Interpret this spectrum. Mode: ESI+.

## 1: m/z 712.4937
- "95.081","0.08"
- "135.114","0.05"
- "149.127","0.04"
- "164.009","0.06" (C4H7NO4P+)
- "219.216","0.04"
- "265.257","0.06"
- "280.265","0.06"
- "339.290","0.05" (C21H39O3+)
- "523.473","0.07"
- "524.467","0.12" (C32H62NO4+)
- "571.477","0.05"
- "575.503","1.00" (C37H67O4+)
- "576.503","0.11"
- "669.445","0.05" (C37H66O8P+ (loss of C2H5N))
ID: Ion formula probably C39H71NO8P+. Class: Glycerophospholipids. Confidence 0.75. Observed at 9.2 min.

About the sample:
Species named by the depositors: Homo sapiens
Mass spectrometer: maXis
Preparation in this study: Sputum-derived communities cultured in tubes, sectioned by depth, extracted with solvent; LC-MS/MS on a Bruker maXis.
Material: sputum culture section
Treatment: untreated
Data set: 3D WinCF Tubes
Repository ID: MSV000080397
